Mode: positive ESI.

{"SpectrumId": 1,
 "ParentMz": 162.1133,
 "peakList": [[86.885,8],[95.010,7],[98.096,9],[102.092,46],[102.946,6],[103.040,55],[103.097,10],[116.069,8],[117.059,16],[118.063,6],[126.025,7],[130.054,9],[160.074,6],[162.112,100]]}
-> Best ion formula, uncertain: C7H16NO3+. tR 17 s.
Assigned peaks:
162.112: precursor
103.040: C4H7O3+ loss of C3H9N
102.092: C5H12NO+ loss of C2H4O2
98.096: C6H12N+ loss of CH2O2 + H2O

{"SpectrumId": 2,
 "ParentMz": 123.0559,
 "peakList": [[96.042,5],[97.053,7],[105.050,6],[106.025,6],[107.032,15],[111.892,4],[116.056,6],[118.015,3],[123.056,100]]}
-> Composition C6H7N2O+; not identified further. This scan alone may not settle the call. tR 21 s.

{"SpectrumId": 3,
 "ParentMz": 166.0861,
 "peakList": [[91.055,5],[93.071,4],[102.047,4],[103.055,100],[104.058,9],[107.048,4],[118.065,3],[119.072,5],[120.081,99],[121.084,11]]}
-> [M+H]+ of C9H11NO2; best candidate, uncertain: Phenylalanine, NC(Cc1ccccc1)C(=O)O. tR 30 s.
Assigned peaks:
120.081: C8H10N+ loss of CH2O2
103.055: C8H7+ loss of CH5NO2
91.055: C7H7+ loss of C2H5NO2
Candidates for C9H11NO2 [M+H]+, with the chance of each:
Phenylalanine, NC(Cc1ccccc1)C(=O)O: 0.67
none of these: 0.33

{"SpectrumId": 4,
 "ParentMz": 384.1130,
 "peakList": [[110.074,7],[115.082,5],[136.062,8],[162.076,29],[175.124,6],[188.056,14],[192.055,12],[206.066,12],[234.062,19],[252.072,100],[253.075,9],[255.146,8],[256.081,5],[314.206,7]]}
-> Likely S-N6-succinyladenosine, O=C(O)CC(Nc1ncnc2c1ncn2C1OC(CO)C(O)C1O)C(=O)O (C14H17N5O8, [M+H]+). tR 43 s.
Assigned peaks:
175.124: C11H15N2+
162.076: C6H12NO4+
Candidates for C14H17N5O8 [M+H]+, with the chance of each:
S-N6-succinyladenosine, O=C(O)CC(Nc1ncnc2c1ncn2C1OC(CO)C(O)C1O)C(=O)O: 0.78
none of these: 0.22

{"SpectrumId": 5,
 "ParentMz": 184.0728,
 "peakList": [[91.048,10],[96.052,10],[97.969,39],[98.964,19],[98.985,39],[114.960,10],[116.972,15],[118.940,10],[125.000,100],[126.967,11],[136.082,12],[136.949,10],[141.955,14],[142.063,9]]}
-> Best ion formula, uncertain: C5H15NO4P+. tR 52 s.

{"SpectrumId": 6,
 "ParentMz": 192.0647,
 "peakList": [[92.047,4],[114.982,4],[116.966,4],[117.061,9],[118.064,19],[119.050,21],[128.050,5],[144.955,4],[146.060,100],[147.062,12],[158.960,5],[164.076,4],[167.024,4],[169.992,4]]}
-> Likely formula C10H9NO3 ([M+H]+, ion C10H10NO3+). This scan alone may not settle the call. tR 93 s.
Assigned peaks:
146.060: C9H8NO+ loss of CH2O2
128.050: C9H6N+ loss of CH2O2 + H2O
119.050: C8H7O+ loss of C2H3NO2
Candidates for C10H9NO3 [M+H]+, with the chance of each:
5-hydroxyindole-3-acetic acid, O=C(O)Cc1c[nH]c2ccc(O)cc12: 0.10
none of these: 0.90

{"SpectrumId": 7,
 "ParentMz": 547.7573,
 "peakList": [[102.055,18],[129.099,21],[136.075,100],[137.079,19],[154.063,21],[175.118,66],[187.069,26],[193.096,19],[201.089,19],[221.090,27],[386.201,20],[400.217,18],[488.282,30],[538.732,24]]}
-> Small ions: 102.055 C4H8NO2+. tR 187 s.

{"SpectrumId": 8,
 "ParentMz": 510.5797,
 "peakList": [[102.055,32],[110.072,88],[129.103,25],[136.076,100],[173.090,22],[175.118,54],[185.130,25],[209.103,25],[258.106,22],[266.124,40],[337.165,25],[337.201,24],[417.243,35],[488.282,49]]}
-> Small ions: 102.055 C4H8NO2+. tR 192 s.

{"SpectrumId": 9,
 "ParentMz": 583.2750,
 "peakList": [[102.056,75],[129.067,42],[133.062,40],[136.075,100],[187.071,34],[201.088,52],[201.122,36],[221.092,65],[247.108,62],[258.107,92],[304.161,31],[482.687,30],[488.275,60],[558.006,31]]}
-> Small ions: 102.056 C4H8NO2+. tR 192 s.

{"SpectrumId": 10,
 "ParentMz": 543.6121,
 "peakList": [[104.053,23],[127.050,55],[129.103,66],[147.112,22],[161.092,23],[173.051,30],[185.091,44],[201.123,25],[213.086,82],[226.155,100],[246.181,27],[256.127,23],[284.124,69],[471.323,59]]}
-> Small ions: 147.112 C6H15N2O2+. tR 211 s.

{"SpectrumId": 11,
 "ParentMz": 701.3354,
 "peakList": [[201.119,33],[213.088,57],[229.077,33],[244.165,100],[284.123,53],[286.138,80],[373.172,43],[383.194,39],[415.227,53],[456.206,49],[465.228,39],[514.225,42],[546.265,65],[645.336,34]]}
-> Formula candidates: C41H47F2N2O6+ 0.84. If right, neutral C41H46F2N2O6, [M+H]+. Under C41H47F2N2O6+: main product ions: 514.225 C31H32NO6+, 201.119 C10H15F2N2+. tR 212 s.

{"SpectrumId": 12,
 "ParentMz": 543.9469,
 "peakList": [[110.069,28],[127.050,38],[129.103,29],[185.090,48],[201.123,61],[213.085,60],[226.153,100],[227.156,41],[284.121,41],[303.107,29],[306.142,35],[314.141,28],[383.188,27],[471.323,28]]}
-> Best ion formula, uncertain: C22H16Br2N3O4+. This scan alone may not settle the call. Some main peaks are unassigned, so the spectrum may be mixed. tR 213 s.

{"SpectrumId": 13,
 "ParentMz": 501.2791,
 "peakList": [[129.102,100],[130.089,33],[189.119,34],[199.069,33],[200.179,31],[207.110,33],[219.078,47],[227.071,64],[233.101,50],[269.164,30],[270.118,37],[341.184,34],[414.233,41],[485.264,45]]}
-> No annotation. tR 215 s.

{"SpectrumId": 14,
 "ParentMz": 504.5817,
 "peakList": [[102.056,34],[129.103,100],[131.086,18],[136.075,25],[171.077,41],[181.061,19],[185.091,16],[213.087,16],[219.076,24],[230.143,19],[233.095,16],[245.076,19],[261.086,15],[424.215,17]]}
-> Small ions: 131.086 C10H11+, 102.056 C4H8NO2+. tR 217 s.

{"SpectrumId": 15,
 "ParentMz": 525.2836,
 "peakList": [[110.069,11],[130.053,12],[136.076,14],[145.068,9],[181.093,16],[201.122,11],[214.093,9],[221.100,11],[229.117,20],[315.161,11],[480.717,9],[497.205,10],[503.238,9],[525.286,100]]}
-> Best ion formula, uncertain: C22H46NaO12+. Another ion of the same compound would help confirm this. tR 219 s.

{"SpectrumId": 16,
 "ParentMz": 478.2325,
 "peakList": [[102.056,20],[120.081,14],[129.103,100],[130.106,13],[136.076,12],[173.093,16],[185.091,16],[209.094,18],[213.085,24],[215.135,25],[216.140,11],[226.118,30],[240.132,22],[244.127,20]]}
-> Small ions: 120.081 C8H10N+, 102.056 C4H8NO2+. tR 222 s.

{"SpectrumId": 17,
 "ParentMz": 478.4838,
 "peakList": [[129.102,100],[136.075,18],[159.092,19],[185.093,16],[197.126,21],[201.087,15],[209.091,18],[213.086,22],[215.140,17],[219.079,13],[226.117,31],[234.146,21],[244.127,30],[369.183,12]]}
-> Unassigned. tR 224 s.

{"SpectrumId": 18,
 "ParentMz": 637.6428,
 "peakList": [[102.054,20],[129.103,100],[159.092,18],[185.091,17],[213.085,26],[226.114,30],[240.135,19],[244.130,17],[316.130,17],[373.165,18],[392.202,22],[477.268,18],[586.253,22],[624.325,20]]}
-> Small ions: 129.103 C6H13N2O+, 102.054 C4H8NO2+. tR 224 s.

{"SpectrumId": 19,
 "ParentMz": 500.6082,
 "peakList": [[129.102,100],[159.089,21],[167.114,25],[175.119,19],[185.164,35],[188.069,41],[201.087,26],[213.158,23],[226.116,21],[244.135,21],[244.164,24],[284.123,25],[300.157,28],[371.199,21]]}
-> Unassigned. tR 224 s.

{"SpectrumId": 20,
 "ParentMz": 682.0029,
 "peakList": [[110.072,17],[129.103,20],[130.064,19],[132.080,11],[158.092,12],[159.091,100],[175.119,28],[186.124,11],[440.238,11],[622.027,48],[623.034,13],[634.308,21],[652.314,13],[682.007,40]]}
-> Small ions: 129.103 C6H13N2O+. tR 227 s.

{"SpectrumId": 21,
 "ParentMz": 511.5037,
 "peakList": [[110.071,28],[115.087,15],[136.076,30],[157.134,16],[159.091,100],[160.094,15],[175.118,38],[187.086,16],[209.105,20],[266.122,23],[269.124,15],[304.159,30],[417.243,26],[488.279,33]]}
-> Small ions: 115.087 C5H11N2O+. tR 228 s.

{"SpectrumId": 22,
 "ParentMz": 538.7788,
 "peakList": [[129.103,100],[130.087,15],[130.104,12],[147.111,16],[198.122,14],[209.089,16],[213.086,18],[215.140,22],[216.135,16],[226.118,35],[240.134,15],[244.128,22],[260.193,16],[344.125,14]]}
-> Not annotated. tR 230 s.

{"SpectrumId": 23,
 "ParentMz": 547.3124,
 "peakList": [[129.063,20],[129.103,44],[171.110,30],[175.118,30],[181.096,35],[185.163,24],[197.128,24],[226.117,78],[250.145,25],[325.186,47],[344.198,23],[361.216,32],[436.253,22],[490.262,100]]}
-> Unassigned. tR 234 s.

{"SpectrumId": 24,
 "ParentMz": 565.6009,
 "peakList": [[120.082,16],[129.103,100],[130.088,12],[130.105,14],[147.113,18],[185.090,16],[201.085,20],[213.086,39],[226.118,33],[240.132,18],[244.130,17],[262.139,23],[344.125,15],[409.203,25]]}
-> Small ions: 130.088 C6H12NO2+, 129.103 C6H13N2O+, 120.082 C8H10N+. Commonly read as 120.082 (phenylalanine immonium), though other structures fit. tR 235 s.

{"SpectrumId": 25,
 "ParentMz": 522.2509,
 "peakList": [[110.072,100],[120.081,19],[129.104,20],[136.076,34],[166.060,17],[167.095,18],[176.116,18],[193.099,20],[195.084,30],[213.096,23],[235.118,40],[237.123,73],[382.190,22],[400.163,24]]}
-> Small ions: 120.081 C8H10N+. Commonly read as 120.081 (phenylalanine immonium), though other structures fit. tR 239 s.

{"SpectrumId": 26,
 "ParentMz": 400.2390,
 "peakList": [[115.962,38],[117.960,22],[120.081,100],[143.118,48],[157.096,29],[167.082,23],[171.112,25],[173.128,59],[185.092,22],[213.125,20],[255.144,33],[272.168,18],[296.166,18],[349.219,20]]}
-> Small ions: 120.081 C8H10N+. Commonly read as 120.081 (phenylalanine immonium), though other structures fit. tR 240 s.

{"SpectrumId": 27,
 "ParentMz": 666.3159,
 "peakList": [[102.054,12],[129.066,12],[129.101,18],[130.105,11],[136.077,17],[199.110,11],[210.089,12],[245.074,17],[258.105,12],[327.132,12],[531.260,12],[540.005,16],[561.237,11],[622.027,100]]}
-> Small ions: 136.077 C8H10NO+, 102.054 C4H8NO2+. Commonly read as 136.077 (tyrosine immonium), though other structures fit. tR 248 s.

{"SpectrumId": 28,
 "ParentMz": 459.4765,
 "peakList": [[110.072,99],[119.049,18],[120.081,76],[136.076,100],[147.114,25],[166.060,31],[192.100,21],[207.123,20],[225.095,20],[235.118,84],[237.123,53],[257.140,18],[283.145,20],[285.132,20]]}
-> Small ions: 120.081 C8H10N+. Commonly read as 120.081 (phenylalanine immonium), though other structures fit. tR 250 s.

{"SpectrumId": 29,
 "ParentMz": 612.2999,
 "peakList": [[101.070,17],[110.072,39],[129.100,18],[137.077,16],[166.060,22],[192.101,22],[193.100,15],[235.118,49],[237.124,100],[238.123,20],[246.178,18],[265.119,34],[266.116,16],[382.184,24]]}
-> Small ions: 101.070 C4H9N2O+. tR 253 s.

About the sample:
Species: Homo sapiens
Mass spectrometer: maXis
Preparation in this study: 2013 protocol into aqueous and organic fractions; UPLC-QTOF MS on a maXis instrument.
Method: aqueous extract, maXis
Material: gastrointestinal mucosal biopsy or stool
Project: Human dataset
